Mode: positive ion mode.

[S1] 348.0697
{"peakList": [[348.0717,86,"C10H15N5O7P+ precursor"],[330.0780,58],[268.8899,102],[267.8827,71],[250.8787,95],[201.9336,116],[180.9037,45],[154.9415,67],[152.0566,340],[148.0042,91],[137.0653,53],[136.0618,999],[126.0220,72],[86.0968,78,"C5H12N+"],[85.0287,57,"C4H5O2+"],[84.0812,141,"C5H10N+"],[81.0339,133,"C5H5O+"],[70.0658,101,"C4H8N+"]]}
ID: [M+H]+ of C10H14N5O7P; best candidate, uncertain: adenosine 5'-monophosphate, Nc1ncnc2c1ncn2C1OC(COP(=O)(O)O)C(O)C1O. Likely class: Purine nucleotides. RT 0.6 min.
Chance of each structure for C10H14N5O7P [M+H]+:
- adenosine 5'-monophosphate, Nc1ncnc2c1ncn2C1OC(COP(=O)(O)O)C(O)C1O 61%
- 2'-Adenylic acid, Nc1ncnc2c1ncn2C1OC(CO)C(O)C1OP(=O)(O)O 6%
- 3'-AMP, Nc1ncnc2c1ncn2C1OC(CO)C(OP(=O)(O)O)C1O 5%
- not listed 28%

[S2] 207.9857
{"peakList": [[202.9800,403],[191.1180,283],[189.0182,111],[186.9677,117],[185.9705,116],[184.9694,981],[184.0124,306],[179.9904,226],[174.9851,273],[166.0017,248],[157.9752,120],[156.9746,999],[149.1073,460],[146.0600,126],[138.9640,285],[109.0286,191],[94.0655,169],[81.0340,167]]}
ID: Reads as inorganic or metal-containing ion. This scan alone may not settle the call. RT 0.7 min.

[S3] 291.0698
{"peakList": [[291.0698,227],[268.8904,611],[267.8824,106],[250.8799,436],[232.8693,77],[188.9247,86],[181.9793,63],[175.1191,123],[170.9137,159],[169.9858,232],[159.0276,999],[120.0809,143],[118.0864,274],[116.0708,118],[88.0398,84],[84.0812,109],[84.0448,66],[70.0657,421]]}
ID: Tentatively Inosine, O=c1nc[nH]c2c1ncn2C1OC(CO)C(O)C1O or a related isomer (C10H12N4O5, [M+Na]+). RT 0.7 min.

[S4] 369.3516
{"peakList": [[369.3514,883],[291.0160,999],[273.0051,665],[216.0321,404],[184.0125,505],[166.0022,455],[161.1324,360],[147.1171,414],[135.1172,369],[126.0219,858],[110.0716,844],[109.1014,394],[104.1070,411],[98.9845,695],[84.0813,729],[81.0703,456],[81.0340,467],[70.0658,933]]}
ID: Small ions: 161.1324 C12H17+, 147.1171 C11H15+, 135.1172 C10H15+, 109.1014 C8H13+, 104.1070 C5H14NO+, 84.0813 C5H10N+, 81.0703 C6H9+, 81.0340 C5H5O+, 70.0658 C4H8N+. Possible markers: 104.1070 (choline), 84.0813 (lysine or pipecolate immonium), 70.0658 (proline immonium). No formula scored well. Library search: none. RT 0.7 min.

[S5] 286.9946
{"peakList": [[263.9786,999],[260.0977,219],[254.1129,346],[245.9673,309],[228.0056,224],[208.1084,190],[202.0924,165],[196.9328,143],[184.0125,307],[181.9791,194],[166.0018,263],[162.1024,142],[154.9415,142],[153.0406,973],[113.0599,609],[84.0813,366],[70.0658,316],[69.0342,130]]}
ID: Small ions: 84.0813 C5H10N+, 70.0658 C4H8N+, 69.0342 C4H5O+. Possible markers: 84.0813 (lysine or pipecolate immonium), 70.0658 (proline immonium). No formula scored well. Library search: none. RT 0.7 min.

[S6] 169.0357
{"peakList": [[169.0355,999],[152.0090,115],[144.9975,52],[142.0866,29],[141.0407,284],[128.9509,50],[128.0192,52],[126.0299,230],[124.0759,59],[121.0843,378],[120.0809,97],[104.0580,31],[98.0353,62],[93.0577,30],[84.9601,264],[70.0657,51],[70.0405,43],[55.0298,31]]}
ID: Composition C5H5N4O3+; not identified further. RT 0.7 min.

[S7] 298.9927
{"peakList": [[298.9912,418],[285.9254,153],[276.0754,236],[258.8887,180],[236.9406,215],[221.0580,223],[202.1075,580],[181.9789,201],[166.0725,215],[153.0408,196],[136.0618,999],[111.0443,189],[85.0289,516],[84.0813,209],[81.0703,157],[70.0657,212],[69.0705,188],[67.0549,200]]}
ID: Small ions: 85.0289 C4H5O2+, 84.0813 C5H10N+, 81.0703 C6H9+, 70.0657 C4H8N+, 69.0705 C5H9+, 67.0549 C5H7+. Possible markers: 84.0813 (lysine or pipecolate immonium), 70.0657 (proline immonium). No formula scored well. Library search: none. RT 0.7 min.

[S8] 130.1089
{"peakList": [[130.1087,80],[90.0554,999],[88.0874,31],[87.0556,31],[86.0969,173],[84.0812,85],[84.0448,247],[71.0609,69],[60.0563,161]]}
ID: Ion formula probably C4H12N5+. This spectrum alone may not be enough to confirm it. Some main peaks are unassigned, so the spectrum may be mixed. RT 0.7 min.

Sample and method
Sample origin: Mus musculus
MS platform: Q Exactive
Study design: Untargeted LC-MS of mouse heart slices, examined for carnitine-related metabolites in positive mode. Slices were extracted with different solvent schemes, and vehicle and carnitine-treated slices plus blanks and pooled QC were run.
Extract: methanol-water (1:1)
Material: heart slices
Method: C8 column, positive mode, Q Exactive
Latitude and longitude as deposited: 35.19 N, 97.44 W
Data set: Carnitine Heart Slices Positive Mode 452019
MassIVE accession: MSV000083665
